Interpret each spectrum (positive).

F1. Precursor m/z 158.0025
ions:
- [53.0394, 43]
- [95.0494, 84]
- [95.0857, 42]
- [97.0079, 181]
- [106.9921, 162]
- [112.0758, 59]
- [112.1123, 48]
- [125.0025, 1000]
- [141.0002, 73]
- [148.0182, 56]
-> Unassigned. Retention 596 s.

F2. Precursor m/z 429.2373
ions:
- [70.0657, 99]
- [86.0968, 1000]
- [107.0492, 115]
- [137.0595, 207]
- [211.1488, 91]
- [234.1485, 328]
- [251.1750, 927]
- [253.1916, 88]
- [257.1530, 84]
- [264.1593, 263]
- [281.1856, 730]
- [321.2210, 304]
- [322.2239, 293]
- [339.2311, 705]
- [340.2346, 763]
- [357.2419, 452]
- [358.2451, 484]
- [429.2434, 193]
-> Best ion formula, uncertain: C24H33N2O5+. Retention 597 s.
Annotated peaks: 70.0657 = C4H8N+ | 86.0968 = C5H12N+ | 107.0492 = C7H7O+ | 137.0595 = C8H9O2+ | 211.1488 = C16H19+ | 234.1485 = C14H20NO2+ | 251.1750 = C14H23N2O2+ | 253.1916 = C14H25N2O2+ | 257.1530 = C17H21O2+ | 264.1593 = C15H22NO3+ | 281.1856 = C15H25N2O3+ | 321.2210 = C23H29O+ | 339.2311 = C23H31O2+ | 357.2419 = C23H33O3+ | 429.2434 = C24H33N2O5+ precursor

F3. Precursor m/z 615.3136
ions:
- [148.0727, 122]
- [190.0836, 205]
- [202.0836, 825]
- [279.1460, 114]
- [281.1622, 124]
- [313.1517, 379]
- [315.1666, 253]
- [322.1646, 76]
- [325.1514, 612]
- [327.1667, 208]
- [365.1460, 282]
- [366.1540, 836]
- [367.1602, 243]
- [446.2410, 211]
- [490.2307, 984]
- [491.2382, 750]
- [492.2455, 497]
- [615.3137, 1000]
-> [M+Na]+ of C33H44N4O6; best candidate, uncertain: Urobilinogen, CCC1=C(C)C(Cc2[nH]c(Cc3[nH]c(CC4NC(=O)C(C)=C4CC)c(C)c3CCC(=O)O)c(CCC(=O)O)c2C)NC1=O. Likely class: Tetrapyrroles and derivatives. Retention 596 s.
Annotated peaks: 148.0727 = C7H11NNaO+ | 190.0836 = C9H13NNaO2+ | 202.0836 = C10H13NNaO2+ | 281.1622 = C16H22N2NaO+ | 313.1517 = C16H22N2NaO3+ | 315.1666 = C13H23N4O5+ | 322.1646 = C17H24NO5+ | 327.1667 = C14H23N4O5+ | 365.1460 = C16H21N4O6+ | 446.2410 = C25H33N3NaO3+ | 490.2307 = C26H33N3NaO5+ | 491.2382 = C26H34N3NaO5+• | 492.2455 = C26H35N3NaO5+ | 615.3137 = C33H44N4NaO6+ precursor
Possible structures for C33H44N4O6 [M+Na]+ (probability): Urobilinogen, CCC1=C(C)C(Cc2[nH]c(Cc3[nH]c(CC4NC(=O)C(C)=C4CC)c(C)c3CCC(=O)O)c(CCC(=O)O)c2C)NC1=O 0.62 | CCC1=C(C)C(Cc2[nH]c(Cc3[nH]c(CC4NC(=O)C(CC)=C4C)c(C)c3CCC(=O)O)c(CCC(=O)O)c2C)NC1=O 0.04 | not listed 0.34

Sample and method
Organism or sample type: Mus musculus
Treatment: high-fat diet
Data set: The effect of Hyperoside in High-fat Fed mus on Metabolism
